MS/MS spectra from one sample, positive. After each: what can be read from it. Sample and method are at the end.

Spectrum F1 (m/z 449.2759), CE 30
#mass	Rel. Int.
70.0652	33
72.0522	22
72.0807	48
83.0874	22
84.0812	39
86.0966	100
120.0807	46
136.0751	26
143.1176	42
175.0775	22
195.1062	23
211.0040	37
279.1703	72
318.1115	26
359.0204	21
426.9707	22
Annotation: C23H37N4O5+; most likely C23H36N4O5 as [M+H]+. No structure assigned. Confidence 0.77. Eluted at 10.5 min.
Peak formulas, by exact mass: 279.1703 C15H23N2O3+ | 143.1176 C7H15N2O+ | 136.0751 C8H10NO+ | 120.0807 C8H10N+ | 86.0966 C5H12N+ | 84.0812 C5H10N+ | 72.0807 C4H10N+ | 70.0652 C4H8N+

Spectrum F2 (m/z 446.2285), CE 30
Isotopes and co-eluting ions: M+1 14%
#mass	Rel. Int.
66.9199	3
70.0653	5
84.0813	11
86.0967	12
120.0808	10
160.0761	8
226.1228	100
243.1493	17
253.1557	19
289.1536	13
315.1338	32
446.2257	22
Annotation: Losses from the precursor: C8H13NO5 to 243.1493. Candidate ion formulas, none certain: C23H32N3O6+ (88% of fragment height). Top candidate: [M+H]+ of C23H31N3O6. Assuming C23H32N3O6+: fragments: 315.1338 C17H19N2O4+, 253.1557 C13H21N2O3+, 243.1493 C15H19N2O+, 226.1228 C15H16NO+, 160.0761 C10H10NO+, 120.0808 C8H10N+, 86.0967 C5H12N+, 84.0813 C5H10N+, 70.0653 C4H8N+. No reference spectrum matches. Eluted at 10.5 min.

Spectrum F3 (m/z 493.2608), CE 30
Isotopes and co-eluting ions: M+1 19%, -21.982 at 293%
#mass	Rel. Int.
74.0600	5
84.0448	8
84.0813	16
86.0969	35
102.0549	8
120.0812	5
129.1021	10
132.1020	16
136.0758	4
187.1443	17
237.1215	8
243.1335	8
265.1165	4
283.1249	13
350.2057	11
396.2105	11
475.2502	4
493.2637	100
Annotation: Losses from the precursor: H2O to 475.2502. Small ions: 136.0758 C8H10NO+, 132.1020 C6H14NO2+, 129.1021 C6H13N2O+, 120.0812 C8H10N+, 102.0549 C4H8NO2+, 86.0969 C5H12N+, 84.0813 C5H10N+, 84.0448 C4H6NO+, 74.0600 C3H8NO+. Often a marker: 120.0812 (phenylalanine immonium), 86.0969 (leucine or isoleucine immonium), 84.0813 (lysine or pipecolate immonium); isomers are possible. No confident formula. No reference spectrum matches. Eluted at 10.5 min.

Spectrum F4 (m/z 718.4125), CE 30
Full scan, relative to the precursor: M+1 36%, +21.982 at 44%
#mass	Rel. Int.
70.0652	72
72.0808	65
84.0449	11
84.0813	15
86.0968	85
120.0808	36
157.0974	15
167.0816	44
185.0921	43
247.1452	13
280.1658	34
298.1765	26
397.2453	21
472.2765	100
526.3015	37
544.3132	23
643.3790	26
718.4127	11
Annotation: C35H56N7O9+; most likely C35H55N7O9 as [M+H]+. No structure assigned. Confidence 0.71. Eluted at 10.5 min.
Peak formulas, by exact mass: 718.4127 C35H56N7O9+ precursor | 544.3132 C28H42N5O6+ | 472.2765 C21H38N5O7+ | 397.2453 C19H33N4O5+ | 298.1765 C14H24N3O4+ | 280.1658 C14H22N3O3+ | 247.1452 C14H19N2O2+ | 185.0921 C8H13N2O3+ | 167.0816 C8H11N2O2+ | 157.0974 C7H13N2O2+ | 120.0808 C8H10N+ | 86.0968 C5H12N+ | 84.0813 C5H10N+ | 84.0449 C4H6NO+ | 72.0808 C4H10N+ | 70.0652 C4H8N+

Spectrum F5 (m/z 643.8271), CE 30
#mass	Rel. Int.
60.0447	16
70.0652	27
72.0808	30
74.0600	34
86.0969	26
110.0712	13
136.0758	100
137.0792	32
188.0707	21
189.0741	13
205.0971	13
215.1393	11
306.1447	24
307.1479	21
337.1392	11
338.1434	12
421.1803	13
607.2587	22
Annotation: Small ions: 136.0758 C8H10NO+, 110.0712 C5H8N3+, 86.0969 C5H12N+, 74.0600 C3H8NO+, 72.0808 C4H10N+, 70.0652 C4H8N+, 60.0447 C2H6NO+. Often a marker: 136.0758 (tyrosine immonium), 86.0969 (leucine or isoleucine immonium), 70.0652 (proline immonium); isomers are possible. No confident formula. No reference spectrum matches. The spectrum may be mixed. Eluted at 10.5 min.

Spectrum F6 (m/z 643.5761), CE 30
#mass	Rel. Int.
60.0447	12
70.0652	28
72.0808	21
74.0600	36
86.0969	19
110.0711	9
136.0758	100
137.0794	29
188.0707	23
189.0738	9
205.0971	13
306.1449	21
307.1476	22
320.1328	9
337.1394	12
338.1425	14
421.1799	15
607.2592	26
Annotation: Small ions: 136.0758 C8H10NO+, 110.0711 C5H8N3+, 86.0969 C5H12N+, 74.0600 C3H8NO+, 72.0808 C4H10N+, 70.0652 C4H8N+, 60.0447 C2H6NO+. Often a marker: 136.0758 (tyrosine immonium), 86.0969 (leucine or isoleucine immonium), 70.0652 (proline immonium); isomers are possible. Candidate ion formulas, none certain: C41H75N2O3+ (58% of fragment height). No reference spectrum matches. The spectrum may be mixed. Eluted at 10.5 min.

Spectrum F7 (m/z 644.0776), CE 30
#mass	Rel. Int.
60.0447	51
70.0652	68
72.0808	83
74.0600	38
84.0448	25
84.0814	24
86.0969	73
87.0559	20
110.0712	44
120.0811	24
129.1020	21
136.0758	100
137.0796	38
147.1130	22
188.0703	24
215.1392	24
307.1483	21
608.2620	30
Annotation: Small ions: 147.1130 C6H15N2O2+, 136.0758 C8H10NO+, 129.1020 C6H13N2O+, 120.0811 C8H10N+, 110.0712 C5H8N3+, 87.0559 C3H7N2O+, 86.0969 C5H12N+, 84.0814 C5H10N+, 84.0448 C4H6NO+, 74.0600 C3H8NO+, 72.0808 C4H10N+, 70.0652 C4H8N+, 60.0447 C2H6NO+. Often a marker: 136.0758 (tyrosine immonium), 120.0811 (phenylalanine immonium), 110.0712 (histidine immonium); isomers are possible. No confident formula. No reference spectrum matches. The spectrum may be mixed. Eluted at 10.5 min.

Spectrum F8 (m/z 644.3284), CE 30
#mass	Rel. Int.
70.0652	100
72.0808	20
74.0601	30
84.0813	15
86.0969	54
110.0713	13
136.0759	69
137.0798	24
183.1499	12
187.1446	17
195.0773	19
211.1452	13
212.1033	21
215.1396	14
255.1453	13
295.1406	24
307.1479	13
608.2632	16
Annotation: Small ions: 136.0759 C8H10NO+, 110.0713 C5H8N3+, 86.0969 C5H12N+, 84.0813 C5H10N+, 74.0601 C3H8NO+, 72.0808 C4H10N+, 70.0652 C4H8N+. Often a marker: 136.0759 (tyrosine immonium), 86.0969 (leucine or isoleucine immonium), 84.0813 (lysine or pipecolate immonium); isomers are possible. No confident formula. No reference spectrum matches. Eluted at 10.5 min.

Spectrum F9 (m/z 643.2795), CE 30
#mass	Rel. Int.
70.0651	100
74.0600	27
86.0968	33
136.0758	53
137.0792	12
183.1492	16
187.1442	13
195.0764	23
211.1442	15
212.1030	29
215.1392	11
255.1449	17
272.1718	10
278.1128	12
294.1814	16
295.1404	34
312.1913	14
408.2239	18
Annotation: C31H40N5O10+; most likely C31H39N5O10 as [M+H]+. No structure assigned. What was isolated is the M+1 isotope of that ion. Confidence 0.91. The spectrum may be mixed. Eluted at 10.5 min.

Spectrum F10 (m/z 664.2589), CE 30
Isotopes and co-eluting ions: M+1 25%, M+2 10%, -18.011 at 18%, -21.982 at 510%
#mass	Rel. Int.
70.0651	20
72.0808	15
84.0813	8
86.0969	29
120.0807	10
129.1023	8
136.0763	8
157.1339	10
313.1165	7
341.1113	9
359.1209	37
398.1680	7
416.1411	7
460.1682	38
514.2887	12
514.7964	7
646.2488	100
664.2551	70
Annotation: Losses from the precursor: H2O to 646.2488. Small ions: 157.1339 C8H17N2O+, 136.0763 C8H10NO+, 129.1023 C6H13N2O+, 120.0807 C8H10N+, 86.0969 C5H12N+, 84.0813 C5H10N+, 72.0808 C4H10N+, 70.0651 C4H8N+. Often a marker: 86.0969 (leucine or isoleucine immonium), 70.0651 (proline immonium); isomers are possible. No confident formula. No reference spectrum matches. Eluted at 10.5 min.

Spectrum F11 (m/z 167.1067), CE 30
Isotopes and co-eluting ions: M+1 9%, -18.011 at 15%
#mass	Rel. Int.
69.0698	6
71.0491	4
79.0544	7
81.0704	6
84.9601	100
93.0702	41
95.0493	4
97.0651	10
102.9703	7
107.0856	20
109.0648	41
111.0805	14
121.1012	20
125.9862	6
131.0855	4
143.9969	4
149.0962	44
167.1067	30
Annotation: The ion is C10H15O2+. Confidence 1.00. Eluted at 10.5 min.
Peak formulas, by exact mass: 167.1067 C10H15O2+ precursor | 149.0962 C10H13O+ (H2O lost) | 131.0855 C10H11+ (2 H2O lost) | 121.1012 C9H13+ (CH2O2 lost) | 111.0805 C7H11O+ (C3H4O lost) | 109.0648 C7H9O+ (C3H6O lost) | 107.0856 C8H11+ (C2H4O2 lost) | 97.0651 C6H9O+ (C4H6O lost) | 93.0702 C7H9+ (C3H6O2 lost) | 81.0704 C6H9+ (C4H6O2 lost) | 79.0544 C6H7+ (C4H8O2 lost) | 71.0491 C4H7O+ (C6H8O lost) | 69.0698 C5H9+ (C5H6O2 lost)

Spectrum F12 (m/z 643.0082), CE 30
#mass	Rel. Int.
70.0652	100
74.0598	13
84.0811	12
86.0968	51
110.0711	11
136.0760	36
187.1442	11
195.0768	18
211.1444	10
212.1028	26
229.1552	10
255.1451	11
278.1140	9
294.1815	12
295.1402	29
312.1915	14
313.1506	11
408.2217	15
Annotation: Small ions: 136.0760 C8H10NO+, 110.0711 C5H8N3+, 86.0968 C5H12N+, 84.0811 C5H10N+, 74.0598 C3H8NO+, 70.0652 C4H8N+. Often a marker: 136.0760 (tyrosine immonium), 86.0968 (leucine or isoleucine immonium), 70.0652 (proline immonium); isomers are possible. No confident formula. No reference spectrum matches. The spectrum may be mixed. Eluted at 10.6 min.

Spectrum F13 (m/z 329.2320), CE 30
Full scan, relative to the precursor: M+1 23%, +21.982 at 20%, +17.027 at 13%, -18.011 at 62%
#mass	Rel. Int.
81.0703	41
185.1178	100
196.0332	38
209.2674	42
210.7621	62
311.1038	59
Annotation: Tentative composition C18H33O5+. Some main peaks are unassigned, so the spectrum may be mixed. Eluted at 10.6 min.

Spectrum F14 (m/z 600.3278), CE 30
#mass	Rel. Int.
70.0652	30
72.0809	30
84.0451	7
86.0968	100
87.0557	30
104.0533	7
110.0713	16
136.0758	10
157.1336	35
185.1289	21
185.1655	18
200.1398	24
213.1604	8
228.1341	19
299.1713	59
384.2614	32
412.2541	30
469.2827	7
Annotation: Small ions: 157.1336 C8H17N2O+, 136.0758 C8H10NO+, 110.0713 C5H8N3+, 87.0557 C3H7N2O+, 86.0968 C5H12N+, 72.0809 C4H10N+, 70.0652 C4H8N+. Often a marker: 110.0713 (histidine immonium), 86.0968 (leucine or isoleucine immonium), 70.0652 (proline immonium); isomers are possible. Candidate ion formulas, none certain: C32H46N3O8+ (88% of fragment height). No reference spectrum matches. The spectrum may be mixed. Eluted at 10.7 min.

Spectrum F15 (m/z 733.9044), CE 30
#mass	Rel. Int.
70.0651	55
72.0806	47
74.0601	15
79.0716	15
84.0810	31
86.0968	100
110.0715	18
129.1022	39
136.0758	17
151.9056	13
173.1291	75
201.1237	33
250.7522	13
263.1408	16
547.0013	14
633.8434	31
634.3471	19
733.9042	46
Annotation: Small ions: 173.1291 C8H17N2O2+, 136.0758 C8H10NO+, 129.1022 C6H13N2O+, 110.0715 C5H8N3+, 86.0968 C5H12N+, 84.0810 C5H10N+, 74.0601 C3H8NO+, 72.0806 C4H10N+, 70.0651 C4H8N+. Often a marker: 136.0758 (tyrosine immonium), 110.0715 (histidine immonium), 86.0968 (leucine or isoleucine immonium); isomers are possible. No confident formula. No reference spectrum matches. The spectrum may be mixed. Eluted at 10.7 min.

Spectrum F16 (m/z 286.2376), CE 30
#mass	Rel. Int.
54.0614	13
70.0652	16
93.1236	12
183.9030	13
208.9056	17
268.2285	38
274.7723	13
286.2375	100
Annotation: The ion is C16H32NO3+. Eluted at 10.7 min.

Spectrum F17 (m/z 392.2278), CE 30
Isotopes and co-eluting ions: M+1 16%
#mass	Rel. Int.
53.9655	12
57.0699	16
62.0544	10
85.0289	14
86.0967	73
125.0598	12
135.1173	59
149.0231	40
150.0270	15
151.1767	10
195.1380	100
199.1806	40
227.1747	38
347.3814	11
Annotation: Tentative composition C18H34NO8+. This spectrum alone may not be enough to confirm it. Confidence 0.83. Eluted at 10.7 min.
Peak formulas, by exact mass: 195.1380 C12H19O2+ | 149.0231 C8H5O3+ | 135.1173 C10H15+ | 125.0598 C7H9O2+ | 85.0289 C4H5O2+ | 57.0699 C4H9+

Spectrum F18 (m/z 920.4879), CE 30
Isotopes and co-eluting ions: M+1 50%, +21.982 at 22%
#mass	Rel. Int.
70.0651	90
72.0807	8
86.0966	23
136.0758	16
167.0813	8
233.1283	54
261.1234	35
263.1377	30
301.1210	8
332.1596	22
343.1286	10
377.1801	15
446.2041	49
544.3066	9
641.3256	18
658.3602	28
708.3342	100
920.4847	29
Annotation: Small ions: 167.0813 C8H11N2O2+, 136.0758 C8H10NO+, 86.0966 C5H12N+, 72.0807 C4H10N+, 70.0651 C4H8N+. Often a marker: 136.0758 (tyrosine immonium), 86.0966 (leucine or isoleucine immonium), 70.0651 (proline immonium); isomers are possible. No confident formula. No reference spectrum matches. Eluted at 10.7 min.

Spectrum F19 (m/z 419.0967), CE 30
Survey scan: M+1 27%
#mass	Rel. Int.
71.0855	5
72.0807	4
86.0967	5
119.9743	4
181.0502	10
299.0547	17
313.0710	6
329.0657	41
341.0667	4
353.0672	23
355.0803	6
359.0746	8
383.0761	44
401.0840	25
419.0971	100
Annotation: Losses from the precursor: 2 H2O to 383.0761, C2H4O2 to 359.0746, CH2O2 + H2O to 355.0803. Small ions: 86.0967 C5H12N+, 72.0807 C4H10N+, 71.0855 C5H11+. No confident formula. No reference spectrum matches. Eluted at 10.7 min.

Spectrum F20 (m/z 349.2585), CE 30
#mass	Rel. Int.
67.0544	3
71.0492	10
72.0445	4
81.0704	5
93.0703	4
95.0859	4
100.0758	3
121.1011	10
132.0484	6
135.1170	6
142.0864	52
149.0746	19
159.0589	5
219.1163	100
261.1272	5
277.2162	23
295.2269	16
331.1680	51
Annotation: C18H37O6+; most likely C18H36O6 as [M+H]+. No structure assigned. Some main peaks are unassigned, so the spectrum may be mixed. The spectrum may be mixed. Eluted at 10.7 min.

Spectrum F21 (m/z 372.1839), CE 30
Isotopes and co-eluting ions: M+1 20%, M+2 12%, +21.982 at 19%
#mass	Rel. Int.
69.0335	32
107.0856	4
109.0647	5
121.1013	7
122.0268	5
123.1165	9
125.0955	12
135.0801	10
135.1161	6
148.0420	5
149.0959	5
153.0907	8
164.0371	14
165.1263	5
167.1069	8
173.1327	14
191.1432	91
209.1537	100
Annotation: C18H30NO5S+; most likely C18H29NO5S as [M+H]+. No structure assigned. Class: Carboxylic acids and derivatives. Confidence 0.74. Eluted at 10.8 min.
Peak formulas, by exact mass: 209.1537 C13H21O2+ | 191.1432 C13H19O+ | 173.1327 C13H17+ | 167.1069 C10H15O2+ | 164.0371 C5H10NO3S+ | 153.0907 C9H13O2+ | 149.0959 C10H13O+ | 148.0420 C5H10NO2S+ | 135.1161 C10H15+ | 135.0801 C9H11O+ | 125.0955 C8H13O+ | 123.1165 C9H15+ | 122.0268 C3H8NO2S+ | 121.1013 C9H13+ | 109.0647 C7H9O+ | 107.0856 C8H11+ | 69.0335 C4H5O+

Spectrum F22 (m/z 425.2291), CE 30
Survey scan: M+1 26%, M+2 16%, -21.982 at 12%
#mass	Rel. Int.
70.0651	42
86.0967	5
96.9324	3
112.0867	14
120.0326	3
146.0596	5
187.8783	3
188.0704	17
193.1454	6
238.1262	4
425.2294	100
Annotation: Small ions: 112.0867 C5H10N3+, 86.0967 C5H12N+, 70.0651 C4H8N+. Often a marker: 70.0651 (proline immonium); isomers are possible. No confident formula. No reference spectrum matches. Eluted at 10.8 min.

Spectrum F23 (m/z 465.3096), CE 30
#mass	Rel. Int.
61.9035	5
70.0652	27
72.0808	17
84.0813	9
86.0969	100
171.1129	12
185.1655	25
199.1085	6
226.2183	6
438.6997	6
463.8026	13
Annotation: Small ions: 171.1129 C8H15N2O2+, 86.0969 C5H12N+, 84.0813 C5H10N+, 72.0808 C4H10N+, 70.0652 C4H8N+. Often a marker: 86.0969 (leucine or isoleucine immonium), 70.0652 (proline immonium); isomers are possible. Candidate ion formulas, none certain: C29H41N2O3+ (75% of fragment height). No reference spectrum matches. Eluted at 10.8 min.

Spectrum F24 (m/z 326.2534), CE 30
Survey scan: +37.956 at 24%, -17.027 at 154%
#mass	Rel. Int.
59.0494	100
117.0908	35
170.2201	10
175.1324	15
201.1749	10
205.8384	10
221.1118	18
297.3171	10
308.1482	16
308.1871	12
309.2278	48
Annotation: [M+NH4]+ of C15H32O6; probably PPG (5), CC(O)COC(C)COC(C)COC(C)COC(C)CO or a near isomer. Class: Organooxygen compounds. Confidence 0.74. Eluted at 10.9 min.
Structure candidates for C15H32O6 [M+NH4]+, most likely first: PPG (5), CC(O)COC(C)COC(C)COC(C)COC(C)CO 0.44 | OCCCOCCCOCCCOCCCOCCCO 0.06 | not listed 0.50
Peak formulas, by exact mass: 309.2278 C15H33O6+ (NH3 lost) | 175.1324 C9H19O3+ | 117.0908 C6H13O2+ | 59.0494 C3H7O+

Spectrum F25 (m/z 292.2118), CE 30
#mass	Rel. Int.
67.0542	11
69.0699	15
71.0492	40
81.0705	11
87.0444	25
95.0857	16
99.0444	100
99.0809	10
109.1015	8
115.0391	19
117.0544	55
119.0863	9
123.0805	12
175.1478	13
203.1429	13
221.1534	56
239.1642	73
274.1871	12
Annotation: A weak lead: FA 14:1;O3, C14H26O5, [M+NH4]+. Confidence 0.68. Eluted at 10.9 min.
Peak formulas, by exact mass: 239.1642 C14H23O3+ (2 H2O + NH3 lost) | 221.1534 C14H21O2+ (H9NO3 lost) | 203.1429 C14H19O+ (H11NO4 lost) | 175.1478 C13H19+ | 123.0805 C8H11O+ | 119.0863 C9H11+ | 117.0544 C5H9O3+ | 115.0391 C5H7O3+ | 109.1015 C8H13+ | 99.0809 C6H11O+ | 99.0444 C5H7O2+ | 95.0857 C7H11+ | 87.0444 C4H7O2+ | 81.0705 C6H9+ | 71.0492 C4H7O+ | 69.0699 C5H9+ | 67.0542 C5H7+

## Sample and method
Instrument: Thermo Q Exactive Orbitrap
Preparation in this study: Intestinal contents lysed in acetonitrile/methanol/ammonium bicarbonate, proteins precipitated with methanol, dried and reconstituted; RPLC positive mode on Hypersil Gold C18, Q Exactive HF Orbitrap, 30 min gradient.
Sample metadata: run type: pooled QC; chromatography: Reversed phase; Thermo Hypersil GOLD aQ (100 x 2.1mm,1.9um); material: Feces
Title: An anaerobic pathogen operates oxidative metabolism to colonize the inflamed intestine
